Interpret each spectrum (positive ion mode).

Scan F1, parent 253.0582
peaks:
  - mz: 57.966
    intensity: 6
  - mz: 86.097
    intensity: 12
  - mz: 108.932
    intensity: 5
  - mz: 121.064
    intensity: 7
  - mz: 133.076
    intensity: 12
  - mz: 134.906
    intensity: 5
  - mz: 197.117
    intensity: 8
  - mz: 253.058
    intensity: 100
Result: Composition C12H10N2NaO3+; not identified further. Another ion of the same compound would help confirm this. RT = 2.4 min

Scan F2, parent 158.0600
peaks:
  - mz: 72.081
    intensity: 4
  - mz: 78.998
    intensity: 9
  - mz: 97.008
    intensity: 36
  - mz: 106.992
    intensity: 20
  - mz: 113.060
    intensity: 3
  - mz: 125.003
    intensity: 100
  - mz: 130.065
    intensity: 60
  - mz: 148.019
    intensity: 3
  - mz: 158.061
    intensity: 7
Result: Composition C10H8NO+; not identified further. RT = 2.5 min

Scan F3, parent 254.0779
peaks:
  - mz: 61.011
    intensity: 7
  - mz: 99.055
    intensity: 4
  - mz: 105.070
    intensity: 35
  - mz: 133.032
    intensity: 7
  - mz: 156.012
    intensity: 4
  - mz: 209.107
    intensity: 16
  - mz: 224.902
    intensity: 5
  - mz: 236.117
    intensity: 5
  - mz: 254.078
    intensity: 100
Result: Ion formula probably C13H13NNaO3+. Another ion of the same compound would help confirm this. RT = 2.5 min

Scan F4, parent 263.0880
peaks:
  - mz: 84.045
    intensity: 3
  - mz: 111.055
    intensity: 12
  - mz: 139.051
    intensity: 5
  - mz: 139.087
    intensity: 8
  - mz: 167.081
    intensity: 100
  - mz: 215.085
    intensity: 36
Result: Tentatively 3,6-bis(2-methylsulfanylethyl)piperazine-2,5-dione, CSCCC1NC(=O)C(CCSC)NC1=O or a related isomer (C10H18N2O2S2, [M+H]+). Likely class: Carboxylic acids and derivatives. Estimated probability 0.68. RT = 2.4 min.
Structure candidates for C10H18N2O2S2 [M+H]+, most likely first: 3,6-bis(2-methylsulfanylethyl)piperazine-2,5-dione, CSCCC1NC(=O)C(CCSC)NC1=O (0.68); something else (0.32)
Fragment ions: 215.085: C9H15N2O2S+ loss of CH4S; 167.081: C8H11N2O2+ loss of C2H8S2; 139.087: C7H11N2O+; 139.051: C6H7N2O2+; 111.055: C5H7N2O+

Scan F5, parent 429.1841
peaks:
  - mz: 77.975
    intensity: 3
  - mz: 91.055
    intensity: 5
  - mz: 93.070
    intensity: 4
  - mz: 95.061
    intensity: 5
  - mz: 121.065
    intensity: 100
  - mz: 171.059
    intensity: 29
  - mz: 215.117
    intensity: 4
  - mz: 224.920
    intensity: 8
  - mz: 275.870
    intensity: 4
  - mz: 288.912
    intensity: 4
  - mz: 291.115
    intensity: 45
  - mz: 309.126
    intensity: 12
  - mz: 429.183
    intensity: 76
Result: Ion formula probably C23H29N2O4S+. Estimated probability 0.54. RT = 2.5 min.
Fragment ions: 429.183: C23H29N2O4S+ precursor; 291.115: C15H19N2O2S+; 215.117: C13H15N2O+; 171.059: C7H11N2OS+; 121.065: C8H9O+; 95.061: C5H7N2+; 93.070: C7H9+; 91.055: C7H7+

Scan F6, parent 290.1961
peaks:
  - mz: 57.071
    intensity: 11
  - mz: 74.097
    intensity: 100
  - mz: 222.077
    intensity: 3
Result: Ion formula probably C14H28NO5+. Estimated probability 0.74. RT = 2.5 min.
Fragment ions: 74.097: C4H12N+; 57.071: C4H9+

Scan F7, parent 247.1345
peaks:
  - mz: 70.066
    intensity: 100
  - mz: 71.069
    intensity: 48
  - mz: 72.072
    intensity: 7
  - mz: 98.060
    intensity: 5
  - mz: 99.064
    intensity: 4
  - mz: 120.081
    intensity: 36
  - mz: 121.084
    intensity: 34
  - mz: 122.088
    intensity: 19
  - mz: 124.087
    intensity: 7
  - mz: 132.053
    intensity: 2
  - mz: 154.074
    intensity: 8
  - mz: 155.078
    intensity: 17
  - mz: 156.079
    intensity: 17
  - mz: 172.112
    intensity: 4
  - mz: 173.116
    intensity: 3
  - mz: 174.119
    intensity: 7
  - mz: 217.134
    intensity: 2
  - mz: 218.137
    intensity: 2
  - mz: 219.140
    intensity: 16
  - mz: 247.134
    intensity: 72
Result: Neutral losses: CO to 219.140. Small ions: 124.087 C6H10N3+. RT = 2.5 min

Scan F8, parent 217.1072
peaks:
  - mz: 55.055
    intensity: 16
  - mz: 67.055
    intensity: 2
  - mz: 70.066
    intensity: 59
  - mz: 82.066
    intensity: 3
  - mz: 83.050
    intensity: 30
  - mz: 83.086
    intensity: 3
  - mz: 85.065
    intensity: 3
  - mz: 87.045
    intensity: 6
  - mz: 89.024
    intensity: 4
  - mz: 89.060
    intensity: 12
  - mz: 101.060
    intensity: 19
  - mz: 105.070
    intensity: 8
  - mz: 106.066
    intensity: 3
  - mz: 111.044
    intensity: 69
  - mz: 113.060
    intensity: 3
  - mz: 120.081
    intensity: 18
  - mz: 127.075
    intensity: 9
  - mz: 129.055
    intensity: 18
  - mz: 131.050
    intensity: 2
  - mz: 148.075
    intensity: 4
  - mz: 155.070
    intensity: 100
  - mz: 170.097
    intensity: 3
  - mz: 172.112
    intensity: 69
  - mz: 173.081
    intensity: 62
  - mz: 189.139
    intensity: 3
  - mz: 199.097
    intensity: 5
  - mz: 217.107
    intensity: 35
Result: Neutral losses: C6H10O5 to 55.055. Small ions: 173.081 C8H13O4+, 155.070 C8H11O3+, 129.055 C6H9O3+, 127.075 C7H11O2+, 120.081 C8H10N+, 111.044 C6H7O2+, 101.060 C5H9O2+, 89.060 C4H9O2+, 83.050 C5H7O+. Commonly read as 120.081 (phenylalanine immonium), though other structures fit. RT = 2.5 min

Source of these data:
Sample origin: Escherichia coli
MS platform: Q Exactive HF
Study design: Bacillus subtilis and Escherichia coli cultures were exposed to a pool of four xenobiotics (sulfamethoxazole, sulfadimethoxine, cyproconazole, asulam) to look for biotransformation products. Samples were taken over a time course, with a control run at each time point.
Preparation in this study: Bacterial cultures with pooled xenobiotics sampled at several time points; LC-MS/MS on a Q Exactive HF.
Time: time point 8
Method: Q Exactive HF
Title: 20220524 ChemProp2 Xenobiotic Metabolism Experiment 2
